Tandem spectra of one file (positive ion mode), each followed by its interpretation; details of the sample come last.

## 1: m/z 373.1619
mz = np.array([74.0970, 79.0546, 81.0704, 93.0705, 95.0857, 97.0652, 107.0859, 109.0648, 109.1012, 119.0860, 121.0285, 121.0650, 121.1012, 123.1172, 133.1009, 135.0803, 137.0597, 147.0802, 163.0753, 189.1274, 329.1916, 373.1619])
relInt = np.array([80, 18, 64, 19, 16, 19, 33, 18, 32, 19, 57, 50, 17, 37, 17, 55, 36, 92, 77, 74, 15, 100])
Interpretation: Ion formula probably C19H26NaO6+. Another ion of the same compound would help confirm this. Estimated probability 0.86. RT = 421 s.
Peak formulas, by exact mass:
m/z 373.1619 C19H26NaO6+ precursor
m/z 189.1274 C13H17O+ (loss of C6H9NaO5)
m/z 163.0753 C10H11O2+
m/z 147.0802 C10H11O+
m/z 137.0597 C8H9O2+
m/z 135.0803 C9H11O+
m/z 123.1172 C9H15+
m/z 121.0650 C8H9O+
m/z 121.0285 C7H5O2+
m/z 119.0860 C9H11+
m/z 109.1012 C8H13+
m/z 109.0648 C7H9O+
m/z 107.0859 C8H11+
m/z 97.0652 C6H9O+
m/z 95.0857 C7H11+
m/z 93.0705 C7H9+
m/z 81.0704 C6H9+
m/z 79.0546 C6H7+

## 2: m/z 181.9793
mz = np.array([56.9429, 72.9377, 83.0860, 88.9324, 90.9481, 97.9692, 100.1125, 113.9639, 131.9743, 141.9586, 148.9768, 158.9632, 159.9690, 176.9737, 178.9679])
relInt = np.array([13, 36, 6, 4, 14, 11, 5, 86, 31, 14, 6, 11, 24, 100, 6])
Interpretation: Reads as inorganic or metal-containing ion. Estimated probability 0.80. RT = 404 s

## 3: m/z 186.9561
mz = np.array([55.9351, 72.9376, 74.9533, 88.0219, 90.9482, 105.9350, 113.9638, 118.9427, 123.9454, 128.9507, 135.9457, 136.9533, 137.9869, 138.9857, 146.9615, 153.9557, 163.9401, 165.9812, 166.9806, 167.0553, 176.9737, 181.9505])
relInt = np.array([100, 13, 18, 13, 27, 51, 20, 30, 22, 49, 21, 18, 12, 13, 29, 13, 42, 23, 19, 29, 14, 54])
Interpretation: Reads as inorganic or metal-containing ion. Estimated probability 0.80. RT = 412 s

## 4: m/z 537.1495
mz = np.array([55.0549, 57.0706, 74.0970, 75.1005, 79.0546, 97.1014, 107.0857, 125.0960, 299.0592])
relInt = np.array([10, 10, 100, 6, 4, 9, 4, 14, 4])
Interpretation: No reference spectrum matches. Tentative formulas, best first: C27H25N2O10+, score 0.16. Fragments with one fitting formula: 125.0960 C8H13O+, 97.1014 C7H13+, 74.0970 C4H12N+. RT = 431 s

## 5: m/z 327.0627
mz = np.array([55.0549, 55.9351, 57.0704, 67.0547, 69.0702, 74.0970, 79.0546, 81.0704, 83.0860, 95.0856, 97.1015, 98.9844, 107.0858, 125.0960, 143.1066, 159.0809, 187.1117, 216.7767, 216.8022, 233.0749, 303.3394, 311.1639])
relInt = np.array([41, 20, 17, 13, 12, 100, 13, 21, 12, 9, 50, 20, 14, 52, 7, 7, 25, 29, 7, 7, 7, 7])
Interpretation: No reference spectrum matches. Formula: undetermined. Fragments with one fitting formula: 125.0960 C8H13O+, 107.0858 C8H11+, 97.1015 C7H13+, 95.0856 C7H11+, 83.0860 C6H11+, 81.0704 C6H9+, 79.0546 C6H7+, 74.0970 C4H12N+, 69.0702 C5H9+, 67.0547 C5H7+, 57.0704 C4H9+. RT = 430 s

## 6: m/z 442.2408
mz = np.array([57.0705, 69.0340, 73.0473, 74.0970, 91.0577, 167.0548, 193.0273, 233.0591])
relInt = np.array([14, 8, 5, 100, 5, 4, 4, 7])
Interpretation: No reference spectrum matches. Formula: undetermined. Fragments with one fitting formula: 74.0970 C4H12N+, 69.0340 C4H5O+. RT = 408 s

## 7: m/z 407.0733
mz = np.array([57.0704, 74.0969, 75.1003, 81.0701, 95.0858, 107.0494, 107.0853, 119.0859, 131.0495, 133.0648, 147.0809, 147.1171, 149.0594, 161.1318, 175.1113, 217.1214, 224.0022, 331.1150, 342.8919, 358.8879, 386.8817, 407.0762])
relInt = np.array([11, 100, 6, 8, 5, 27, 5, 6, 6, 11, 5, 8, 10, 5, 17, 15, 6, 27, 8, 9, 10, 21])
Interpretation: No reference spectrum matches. Formula: undetermined. Fragments with one fitting formula: 147.1171 C11H15+, 119.0859 C9H11+, 107.0494 C7H7O+, 95.0858 C7H11+, 81.0701 C6H9+, 74.0969 C4H12N+, 57.0704 C4H9+. RT = 417 s

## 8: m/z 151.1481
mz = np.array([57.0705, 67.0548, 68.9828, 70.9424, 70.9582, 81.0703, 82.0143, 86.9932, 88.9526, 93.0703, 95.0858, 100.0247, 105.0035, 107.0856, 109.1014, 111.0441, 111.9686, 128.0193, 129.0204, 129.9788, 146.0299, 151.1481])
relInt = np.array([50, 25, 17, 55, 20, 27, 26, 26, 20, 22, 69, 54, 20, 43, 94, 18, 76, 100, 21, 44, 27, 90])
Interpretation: Ion formula probably C11H19+. Some main peaks are unassigned, so the spectrum may be mixed. RT = 427 s

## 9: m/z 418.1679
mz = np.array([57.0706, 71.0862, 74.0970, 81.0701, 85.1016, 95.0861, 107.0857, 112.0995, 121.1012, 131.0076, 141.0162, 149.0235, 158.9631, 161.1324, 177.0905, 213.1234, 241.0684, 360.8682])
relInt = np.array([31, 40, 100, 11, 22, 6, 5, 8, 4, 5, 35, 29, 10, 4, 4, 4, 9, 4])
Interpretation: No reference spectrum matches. Formula: undetermined. Fragments with one fitting formula: 95.0861 C7H11+, 85.1016 C6H13+, 81.0701 C6H9+, 74.0970 C4H12N+. RT = 411 s

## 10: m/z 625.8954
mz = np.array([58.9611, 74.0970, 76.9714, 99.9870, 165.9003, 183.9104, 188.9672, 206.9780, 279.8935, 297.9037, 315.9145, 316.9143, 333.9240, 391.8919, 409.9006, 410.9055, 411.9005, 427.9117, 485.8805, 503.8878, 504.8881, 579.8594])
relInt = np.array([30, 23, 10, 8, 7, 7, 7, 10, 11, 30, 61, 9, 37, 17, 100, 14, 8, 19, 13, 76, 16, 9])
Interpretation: Reads as inorganic or metal-containing ion. Estimated probability 0.80. RT = 430 s

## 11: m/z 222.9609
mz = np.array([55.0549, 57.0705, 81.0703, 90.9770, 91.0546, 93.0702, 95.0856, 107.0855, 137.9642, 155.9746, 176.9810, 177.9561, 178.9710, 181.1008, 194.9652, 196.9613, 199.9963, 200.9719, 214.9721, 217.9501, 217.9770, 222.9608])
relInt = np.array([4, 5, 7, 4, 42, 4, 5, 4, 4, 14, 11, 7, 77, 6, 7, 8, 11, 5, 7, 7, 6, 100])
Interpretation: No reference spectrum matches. Formula: undetermined. Neutral losses: CO2 to 178.9710. RT = 407 s

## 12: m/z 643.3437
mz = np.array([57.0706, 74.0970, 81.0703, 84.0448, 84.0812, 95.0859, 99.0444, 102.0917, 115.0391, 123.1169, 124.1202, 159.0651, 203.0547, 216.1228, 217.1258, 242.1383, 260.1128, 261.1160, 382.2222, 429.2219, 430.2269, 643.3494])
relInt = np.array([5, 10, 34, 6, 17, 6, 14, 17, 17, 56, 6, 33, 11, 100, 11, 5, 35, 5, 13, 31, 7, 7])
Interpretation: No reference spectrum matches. Formula: undetermined. Fragments with one fitting formula: 123.1169 C9H15+, 115.0391 C5H7O3+, 102.0917 C5H12NO+, 99.0444 C5H7O2+, 95.0859 C7H11+, 84.0812 C5H10N+, 84.0448 C4H6NO+, 81.0703 C6H9+, 74.0970 C4H12N+. RT = 423 s

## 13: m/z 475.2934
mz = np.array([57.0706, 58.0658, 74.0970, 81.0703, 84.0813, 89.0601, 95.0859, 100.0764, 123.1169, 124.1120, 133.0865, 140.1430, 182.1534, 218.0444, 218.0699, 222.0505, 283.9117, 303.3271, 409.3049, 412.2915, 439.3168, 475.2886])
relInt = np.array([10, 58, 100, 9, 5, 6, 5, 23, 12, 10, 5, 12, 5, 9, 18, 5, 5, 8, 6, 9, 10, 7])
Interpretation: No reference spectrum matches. Formula: undetermined. Neutral losses: HCl to 439.3168. Fragments with one fitting formula: 124.1120 C8H14N+, 123.1169 C9H15+, 95.0859 C7H11+, 89.0601 C4H9O2+, 84.0813 C5H10N+, 81.0703 C6H9+, 74.0970 C4H12N+. RT = 407 s

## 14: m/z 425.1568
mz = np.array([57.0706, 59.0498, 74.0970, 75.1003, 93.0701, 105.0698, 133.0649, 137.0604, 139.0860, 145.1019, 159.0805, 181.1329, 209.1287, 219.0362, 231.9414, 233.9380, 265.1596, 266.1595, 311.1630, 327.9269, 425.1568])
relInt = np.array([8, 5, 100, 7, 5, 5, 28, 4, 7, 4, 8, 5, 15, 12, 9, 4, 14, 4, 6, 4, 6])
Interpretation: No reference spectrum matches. Formula: undetermined. Fragments with one fitting formula: 159.0805 C11H11O+, 105.0698 C8H9+, 74.0970 C4H12N+. RT = 429 s

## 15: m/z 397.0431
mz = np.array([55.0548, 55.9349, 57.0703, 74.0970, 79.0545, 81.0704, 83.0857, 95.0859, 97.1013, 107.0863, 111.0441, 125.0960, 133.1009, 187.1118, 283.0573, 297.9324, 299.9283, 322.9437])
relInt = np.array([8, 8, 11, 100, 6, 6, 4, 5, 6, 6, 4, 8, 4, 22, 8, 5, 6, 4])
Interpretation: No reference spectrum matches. Formula: undetermined. Fragments with one fitting formula: 125.0960 C8H13O+, 97.1013 C7H13+, 81.0704 C6H9+, 79.0545 C6H7+, 74.0970 C4H12N+, 57.0703 C4H9+, 55.0548 C4H7+. RT = 430 s

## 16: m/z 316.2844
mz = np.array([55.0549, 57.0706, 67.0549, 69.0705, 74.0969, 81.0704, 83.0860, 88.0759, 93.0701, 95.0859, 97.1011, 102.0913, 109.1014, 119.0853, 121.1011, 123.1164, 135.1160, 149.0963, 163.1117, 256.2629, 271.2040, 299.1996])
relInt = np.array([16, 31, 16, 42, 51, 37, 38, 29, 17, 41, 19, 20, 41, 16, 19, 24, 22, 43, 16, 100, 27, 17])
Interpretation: Ion formula probably C18H38NO3+. Estimated probability 0.85. RT = 416 s.
Peak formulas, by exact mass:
m/z 163.1117 C11H15O+ (loss of C7H23NO2)
m/z 149.0963 C10H13O+ (loss of C8H25NO2)
m/z 123.1164 C9H15+ (loss of C9H23NO3)
m/z 119.0853 C9H11+ (loss of C9H27NO3)
m/z 109.1014 C8H13+
m/z 102.0913 C5H12NO+
m/z 97.1011 C7H13+
m/z 95.0859 C7H11+
m/z 93.0701 C7H9+
m/z 88.0759 C4H10NO+
m/z 83.0860 C6H11+
m/z 81.0704 C6H9+
m/z 74.0969 C4H12N+
m/z 69.0705 C5H9+
m/z 67.0549 C5H7+
m/z 57.0706 C4H9+
m/z 55.0549 C4H7+

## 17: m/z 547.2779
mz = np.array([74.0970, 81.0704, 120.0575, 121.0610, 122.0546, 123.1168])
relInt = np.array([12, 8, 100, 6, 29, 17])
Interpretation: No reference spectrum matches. Tentative formulas, best first: C25H44N2O9P+, score 0.34. Fragments with one fitting formula: 123.1168 C9H15+, 81.0704 C6H9+, 74.0970 C4H12N+. RT = 422 s

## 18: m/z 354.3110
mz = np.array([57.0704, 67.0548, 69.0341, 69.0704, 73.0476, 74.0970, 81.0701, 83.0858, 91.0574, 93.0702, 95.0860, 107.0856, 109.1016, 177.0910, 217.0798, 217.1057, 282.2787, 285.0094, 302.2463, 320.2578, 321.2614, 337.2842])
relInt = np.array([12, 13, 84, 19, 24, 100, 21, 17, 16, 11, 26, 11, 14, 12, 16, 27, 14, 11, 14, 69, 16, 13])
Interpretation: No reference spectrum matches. Formula: undetermined. Fragments with one fitting formula: 109.1016 C8H13+, 107.0856 C8H11+, 95.0860 C7H11+, 93.0702 C7H9+, 83.0858 C6H11+, 81.0701 C6H9+, 74.0970 C4H12N+, 69.0704 C5H9+, 69.0341 C4H5O+, 67.0548 C5H7+, 57.0704 C4H9+. RT = 412 s

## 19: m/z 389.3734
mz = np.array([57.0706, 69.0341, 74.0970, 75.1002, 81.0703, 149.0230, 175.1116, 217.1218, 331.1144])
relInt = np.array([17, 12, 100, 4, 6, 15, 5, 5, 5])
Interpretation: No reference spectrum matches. Tentative formulas, best first: C22H49N2O3+, score 0.47. Fragments with one fitting formula: 81.0703 C6H9+, 74.0970 C4H12N+, 69.0341 C4H5O+. RT = 416 s

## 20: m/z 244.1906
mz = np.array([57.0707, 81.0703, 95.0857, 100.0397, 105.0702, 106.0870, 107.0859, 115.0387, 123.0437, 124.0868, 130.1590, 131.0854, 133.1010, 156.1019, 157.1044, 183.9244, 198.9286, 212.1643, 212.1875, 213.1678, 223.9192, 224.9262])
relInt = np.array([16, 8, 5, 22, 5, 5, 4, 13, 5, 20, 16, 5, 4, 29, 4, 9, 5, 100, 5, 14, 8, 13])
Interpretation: C13H26NO3+; most likely C13H25NO3 as [M+H]+. No structure assigned. Estimated probability 0.89. RT = 413 s.
Peak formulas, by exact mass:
m/z 212.1643 C12H22NO2+ (loss of CH4O)
m/z 156.1019 C8H14NO2+ (loss of C5H12O)
m/z 131.0854 C10H11+ (loss of C3H15NO3)
m/z 130.1590 C8H20N+ (loss of C5H6O3)
m/z 123.0437 C7H7O2+ (loss of C6H19NO)
m/z 115.0387 C5H7O3+ (loss of C8H19N)
m/z 107.0859 C8H11+ (loss of C5H15NO3)
m/z 106.0870 C4H12NO2+ (loss of C9H14O)
m/z 105.0702 C8H9+ (loss of C5H17NO3)
m/z 100.0397 C4H6NO2+ (loss of C9H20O)
m/z 95.0857 C7H11+ (loss of C6H15NO3)
m/z 81.0703 C6H9+ (loss of C7H17NO3)
m/z 57.0707 C4H9+ (loss of C9H17NO3)

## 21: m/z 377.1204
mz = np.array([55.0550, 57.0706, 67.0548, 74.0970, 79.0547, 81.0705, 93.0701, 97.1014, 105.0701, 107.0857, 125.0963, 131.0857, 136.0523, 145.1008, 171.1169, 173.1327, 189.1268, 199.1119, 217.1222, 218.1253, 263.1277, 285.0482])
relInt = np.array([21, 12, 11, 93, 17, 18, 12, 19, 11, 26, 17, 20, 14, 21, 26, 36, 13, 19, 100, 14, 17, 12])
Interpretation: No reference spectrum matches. Formula: undetermined. Fragments with one fitting formula: 173.1327 C13H17+, 171.1169 C13H15+, 131.0857 C10H11+, 125.0963 C8H13O+, 107.0857 C8H11+, 105.0701 C8H9+, 97.1014 C7H13+, 93.0701 C7H9+, 79.0547 C6H7+, 74.0970 C4H12N+, 67.0548 C5H7+. RT = 428 s

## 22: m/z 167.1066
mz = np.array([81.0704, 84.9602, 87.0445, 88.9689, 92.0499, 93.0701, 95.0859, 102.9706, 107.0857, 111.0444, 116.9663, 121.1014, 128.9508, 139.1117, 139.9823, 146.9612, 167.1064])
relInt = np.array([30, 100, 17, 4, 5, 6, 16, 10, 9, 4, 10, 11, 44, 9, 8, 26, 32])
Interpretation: C10H15O2+; most likely C10H14O2 as [M+H]+. No structure assigned. Some main peaks are unassigned, so the spectrum may be mixed. RT = 407 s

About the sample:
Source given for the study: environmental samples
MS platform: Q Exactive HF
Preparation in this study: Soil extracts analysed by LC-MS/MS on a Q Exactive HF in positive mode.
Method: positive mode LC-MS/MS, Q Exactive HF
Setting: forest
Material: forest soil
Title: Tuebingen Forest Soil Meta-Metabolome
Repository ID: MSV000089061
